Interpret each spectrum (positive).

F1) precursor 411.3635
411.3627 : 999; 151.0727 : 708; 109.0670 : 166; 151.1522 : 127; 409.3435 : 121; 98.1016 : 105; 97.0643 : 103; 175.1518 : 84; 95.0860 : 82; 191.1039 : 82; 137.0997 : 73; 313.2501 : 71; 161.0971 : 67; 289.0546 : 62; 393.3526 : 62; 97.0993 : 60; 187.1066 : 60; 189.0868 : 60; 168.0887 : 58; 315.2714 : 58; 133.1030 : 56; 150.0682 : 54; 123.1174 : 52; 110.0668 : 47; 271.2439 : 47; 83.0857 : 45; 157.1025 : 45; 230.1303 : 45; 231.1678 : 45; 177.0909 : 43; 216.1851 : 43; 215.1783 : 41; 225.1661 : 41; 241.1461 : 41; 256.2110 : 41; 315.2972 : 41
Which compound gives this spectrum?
Best ion formula, uncertain: C29H47O+. A better scan would help confirm this. It comes off at 9.4 min.

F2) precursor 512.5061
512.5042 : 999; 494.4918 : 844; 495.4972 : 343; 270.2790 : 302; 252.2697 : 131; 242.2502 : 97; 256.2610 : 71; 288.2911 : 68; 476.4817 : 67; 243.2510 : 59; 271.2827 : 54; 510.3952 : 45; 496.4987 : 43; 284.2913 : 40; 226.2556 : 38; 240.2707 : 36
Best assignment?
Best ion formula, uncertain: C32H66NO3+. A better scan would help confirm this. (p = 0.77). It comes off at 9.4 min.

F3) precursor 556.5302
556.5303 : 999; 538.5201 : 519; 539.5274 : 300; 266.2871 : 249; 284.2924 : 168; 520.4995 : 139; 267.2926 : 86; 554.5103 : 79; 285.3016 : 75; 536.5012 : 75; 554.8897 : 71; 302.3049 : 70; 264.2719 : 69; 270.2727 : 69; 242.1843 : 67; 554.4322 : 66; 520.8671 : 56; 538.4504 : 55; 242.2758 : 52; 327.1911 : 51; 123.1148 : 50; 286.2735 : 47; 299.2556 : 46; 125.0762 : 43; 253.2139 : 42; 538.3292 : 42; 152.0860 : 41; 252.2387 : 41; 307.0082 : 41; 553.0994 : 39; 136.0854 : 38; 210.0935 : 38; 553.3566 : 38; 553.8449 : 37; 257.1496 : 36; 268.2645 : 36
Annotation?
Precursor loses H2O to 538.5201. C34H70NO4+; most likely C34H69NO4 as [M+H]+. No structure assigned. It comes off at 9.4 min.

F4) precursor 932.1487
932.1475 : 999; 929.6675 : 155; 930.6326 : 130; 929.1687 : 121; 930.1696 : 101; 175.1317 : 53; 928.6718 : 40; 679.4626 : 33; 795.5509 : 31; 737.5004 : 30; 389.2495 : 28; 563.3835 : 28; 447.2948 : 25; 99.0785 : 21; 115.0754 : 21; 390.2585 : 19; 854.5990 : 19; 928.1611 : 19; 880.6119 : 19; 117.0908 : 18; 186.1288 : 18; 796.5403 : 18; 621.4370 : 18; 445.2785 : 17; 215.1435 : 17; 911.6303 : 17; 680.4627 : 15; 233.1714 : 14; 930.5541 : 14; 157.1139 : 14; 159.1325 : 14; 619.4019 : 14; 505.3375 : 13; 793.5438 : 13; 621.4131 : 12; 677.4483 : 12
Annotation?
Low-mass fragments fit 117.0908 C6H13O2+, 115.0754 C6H11O2+. It comes off at 9.5 min.

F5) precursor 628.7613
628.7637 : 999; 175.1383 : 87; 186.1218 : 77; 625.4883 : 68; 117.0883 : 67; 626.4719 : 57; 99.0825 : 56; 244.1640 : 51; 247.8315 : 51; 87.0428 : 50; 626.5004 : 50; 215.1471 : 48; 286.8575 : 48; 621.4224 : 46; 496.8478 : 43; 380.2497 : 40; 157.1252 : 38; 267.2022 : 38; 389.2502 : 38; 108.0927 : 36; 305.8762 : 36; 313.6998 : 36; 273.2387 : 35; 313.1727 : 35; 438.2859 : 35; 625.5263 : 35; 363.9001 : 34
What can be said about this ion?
Reads as inorganic or metal-containing ion. A better scan would help confirm this. (p = 0.78). It comes off at 9.5 min.

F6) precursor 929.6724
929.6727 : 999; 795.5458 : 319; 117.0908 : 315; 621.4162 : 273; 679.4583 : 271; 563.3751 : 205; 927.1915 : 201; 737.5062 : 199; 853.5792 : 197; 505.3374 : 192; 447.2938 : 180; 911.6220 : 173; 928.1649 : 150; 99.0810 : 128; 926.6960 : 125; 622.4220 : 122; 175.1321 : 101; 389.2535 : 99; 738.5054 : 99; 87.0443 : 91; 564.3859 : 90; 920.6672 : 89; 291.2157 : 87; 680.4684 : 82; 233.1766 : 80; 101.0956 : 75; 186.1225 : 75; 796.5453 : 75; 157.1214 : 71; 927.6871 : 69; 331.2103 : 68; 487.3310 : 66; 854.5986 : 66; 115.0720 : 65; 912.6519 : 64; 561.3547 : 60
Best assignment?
Low-mass fragments fit 99.0810 C6H11O+, 87.0443 C4H7O2+. It comes off at 9.5 min.

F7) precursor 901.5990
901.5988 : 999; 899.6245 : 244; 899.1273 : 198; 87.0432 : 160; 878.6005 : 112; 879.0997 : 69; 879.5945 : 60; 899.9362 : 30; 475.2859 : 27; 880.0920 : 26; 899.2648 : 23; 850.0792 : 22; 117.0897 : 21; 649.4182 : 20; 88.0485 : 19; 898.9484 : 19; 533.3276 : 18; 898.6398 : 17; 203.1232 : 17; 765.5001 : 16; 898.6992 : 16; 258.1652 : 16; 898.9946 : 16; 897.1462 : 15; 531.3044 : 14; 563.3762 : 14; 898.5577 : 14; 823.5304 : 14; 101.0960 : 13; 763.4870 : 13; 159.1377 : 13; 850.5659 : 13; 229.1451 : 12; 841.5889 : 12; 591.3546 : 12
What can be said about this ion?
Low-mass fragments fit 101.0960 C6H13O+, 87.0432 C4H7O2+. It comes off at 9.5 min.

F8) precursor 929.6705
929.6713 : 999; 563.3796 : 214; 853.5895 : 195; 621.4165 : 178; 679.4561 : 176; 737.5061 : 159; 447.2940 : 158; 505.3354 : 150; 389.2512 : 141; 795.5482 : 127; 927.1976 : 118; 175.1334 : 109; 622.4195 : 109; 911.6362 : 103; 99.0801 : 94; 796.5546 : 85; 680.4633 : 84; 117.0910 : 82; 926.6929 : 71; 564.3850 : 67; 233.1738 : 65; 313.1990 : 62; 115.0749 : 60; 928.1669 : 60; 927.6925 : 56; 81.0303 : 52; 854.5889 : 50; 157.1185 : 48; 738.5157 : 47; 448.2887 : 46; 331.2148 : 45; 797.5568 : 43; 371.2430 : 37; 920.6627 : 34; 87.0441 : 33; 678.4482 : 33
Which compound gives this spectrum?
Low-mass fragments fit 117.0910 C6H13O2+, 87.0441 C4H7O2+. It comes off at 9.5 min.

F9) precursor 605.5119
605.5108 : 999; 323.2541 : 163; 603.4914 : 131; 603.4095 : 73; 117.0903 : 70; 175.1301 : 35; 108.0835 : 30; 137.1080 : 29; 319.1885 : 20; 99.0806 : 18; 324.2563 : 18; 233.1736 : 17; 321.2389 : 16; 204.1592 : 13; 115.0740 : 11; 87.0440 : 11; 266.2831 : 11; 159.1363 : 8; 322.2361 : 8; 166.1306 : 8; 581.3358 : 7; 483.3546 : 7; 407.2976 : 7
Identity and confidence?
Composition C36H70NaO5+; not identified further. Another ion of the same compound would help confirm this. It comes off at 9.5 min.

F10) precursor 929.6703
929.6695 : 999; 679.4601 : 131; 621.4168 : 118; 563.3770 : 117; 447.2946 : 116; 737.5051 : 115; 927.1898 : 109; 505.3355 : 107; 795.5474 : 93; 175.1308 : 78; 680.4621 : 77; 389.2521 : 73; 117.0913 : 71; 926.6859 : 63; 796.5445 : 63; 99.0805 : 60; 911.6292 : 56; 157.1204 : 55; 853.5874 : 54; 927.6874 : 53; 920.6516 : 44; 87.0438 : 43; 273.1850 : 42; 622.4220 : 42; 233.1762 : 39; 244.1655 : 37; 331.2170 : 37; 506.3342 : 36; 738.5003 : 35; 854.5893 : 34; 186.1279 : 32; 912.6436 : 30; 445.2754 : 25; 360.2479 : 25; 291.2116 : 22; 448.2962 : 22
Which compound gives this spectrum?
Precursor loses NH3 to 912.6436. Low-mass fragments fit 117.0913 C6H13O2+, 99.0805 C6H11O+, 87.0438 C4H7O2+. It comes off at 9.5 min.

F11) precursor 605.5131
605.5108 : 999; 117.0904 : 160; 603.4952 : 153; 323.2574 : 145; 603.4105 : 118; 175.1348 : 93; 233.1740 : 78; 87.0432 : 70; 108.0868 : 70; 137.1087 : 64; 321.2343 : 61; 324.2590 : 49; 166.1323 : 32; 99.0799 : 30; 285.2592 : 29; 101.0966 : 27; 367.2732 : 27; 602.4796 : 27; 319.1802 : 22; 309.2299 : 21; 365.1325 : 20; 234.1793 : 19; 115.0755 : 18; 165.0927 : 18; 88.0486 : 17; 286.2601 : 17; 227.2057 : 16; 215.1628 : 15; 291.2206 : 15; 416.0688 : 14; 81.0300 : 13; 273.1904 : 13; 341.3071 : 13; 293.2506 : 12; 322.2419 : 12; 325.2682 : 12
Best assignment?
Composition C36H70NaO5+; not identified further. Another ion of the same compound would help confirm this. It comes off at 9.6 min.

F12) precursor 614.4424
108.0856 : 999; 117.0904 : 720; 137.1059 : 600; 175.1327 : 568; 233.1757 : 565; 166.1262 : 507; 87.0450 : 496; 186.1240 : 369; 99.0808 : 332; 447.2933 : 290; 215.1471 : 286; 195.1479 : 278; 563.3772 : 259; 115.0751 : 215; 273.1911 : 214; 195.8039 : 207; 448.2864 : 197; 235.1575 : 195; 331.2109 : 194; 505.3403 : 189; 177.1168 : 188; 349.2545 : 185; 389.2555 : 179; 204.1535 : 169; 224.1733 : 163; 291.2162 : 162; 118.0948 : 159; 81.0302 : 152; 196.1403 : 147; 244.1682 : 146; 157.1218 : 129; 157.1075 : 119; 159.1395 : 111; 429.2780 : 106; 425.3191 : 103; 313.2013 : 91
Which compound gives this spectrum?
Low-mass fragments fit 157.1075 C6H13N4O+, 99.0808 C6H11O+. It comes off at 9.6 min.

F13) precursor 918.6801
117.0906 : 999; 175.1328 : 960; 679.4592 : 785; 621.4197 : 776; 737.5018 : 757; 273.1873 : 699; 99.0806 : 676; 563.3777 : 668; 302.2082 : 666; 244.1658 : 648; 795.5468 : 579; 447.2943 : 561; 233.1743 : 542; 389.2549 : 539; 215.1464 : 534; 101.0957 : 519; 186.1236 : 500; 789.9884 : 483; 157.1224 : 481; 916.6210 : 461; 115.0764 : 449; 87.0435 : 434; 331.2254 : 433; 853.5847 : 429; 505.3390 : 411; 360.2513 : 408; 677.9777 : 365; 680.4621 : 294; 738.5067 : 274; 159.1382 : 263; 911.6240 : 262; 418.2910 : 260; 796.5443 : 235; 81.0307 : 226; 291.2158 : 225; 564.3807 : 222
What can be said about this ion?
Low-mass fragments fit 159.1382 C9H19O2+, 157.1224 C9H17O2+, 99.0806 C6H11O+, 87.0435 C4H7O2+. It comes off at 9.6 min.

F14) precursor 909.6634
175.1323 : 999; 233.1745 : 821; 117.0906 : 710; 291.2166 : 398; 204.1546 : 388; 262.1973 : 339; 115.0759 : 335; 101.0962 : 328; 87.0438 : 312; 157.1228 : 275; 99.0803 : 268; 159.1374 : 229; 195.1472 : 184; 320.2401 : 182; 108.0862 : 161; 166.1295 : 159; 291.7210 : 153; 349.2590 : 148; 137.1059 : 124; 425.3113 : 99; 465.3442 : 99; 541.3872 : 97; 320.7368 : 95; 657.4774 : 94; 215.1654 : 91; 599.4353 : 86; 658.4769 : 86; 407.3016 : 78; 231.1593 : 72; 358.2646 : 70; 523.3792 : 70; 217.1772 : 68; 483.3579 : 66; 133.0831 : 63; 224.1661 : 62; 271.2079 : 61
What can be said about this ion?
Low-mass fragments fit 157.1228 C9H17O2+, 115.0759 C6H11O2+, 101.0962 C6H13O+, 87.0438 C4H7O2+. It comes off at 9.6 min.

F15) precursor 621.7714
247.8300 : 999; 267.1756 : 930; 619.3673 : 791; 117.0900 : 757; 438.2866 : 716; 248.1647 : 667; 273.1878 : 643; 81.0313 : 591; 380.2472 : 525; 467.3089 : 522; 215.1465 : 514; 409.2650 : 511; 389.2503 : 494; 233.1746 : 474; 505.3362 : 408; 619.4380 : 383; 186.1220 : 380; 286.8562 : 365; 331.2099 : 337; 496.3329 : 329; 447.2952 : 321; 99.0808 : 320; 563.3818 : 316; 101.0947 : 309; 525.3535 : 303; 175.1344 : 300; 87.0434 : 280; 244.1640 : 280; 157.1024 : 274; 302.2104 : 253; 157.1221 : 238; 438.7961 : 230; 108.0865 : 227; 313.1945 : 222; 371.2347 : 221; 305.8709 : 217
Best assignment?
Low-mass fragments fit 157.1221 C9H17O2+, 99.0808 C6H11O+, 87.0434 C4H7O2+. It comes off at 9.6 min.

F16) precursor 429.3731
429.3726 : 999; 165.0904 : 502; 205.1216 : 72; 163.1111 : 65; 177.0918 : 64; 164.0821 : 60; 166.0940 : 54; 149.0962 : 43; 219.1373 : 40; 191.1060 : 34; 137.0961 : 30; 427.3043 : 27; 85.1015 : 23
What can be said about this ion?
C29H49O2+; most likely C29H48O2 as [M+H]+. No structure assigned. Class: Prenol lipids. (p = 0.73). It comes off at 9.6 min.
Possible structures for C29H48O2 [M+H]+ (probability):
0.30 C=C(C)CCCC(C)CCCC(C)CCCC1(C)CCc2c(C)c(O)c(C)c(C)c2O1
0.03 C=C(C)C(CCC(C)CCCC(C)C)CCC1(C)CCc2c(C)c(O)c(C)c(C)c2O1
0.67 other

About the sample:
Sample origin: Homo sapiens
Acquired on: maXis
Preparation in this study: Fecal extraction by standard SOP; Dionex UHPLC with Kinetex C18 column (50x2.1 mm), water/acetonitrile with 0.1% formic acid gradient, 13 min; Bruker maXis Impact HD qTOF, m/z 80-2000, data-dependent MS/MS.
Material: feces
Project: Danone fermentation study
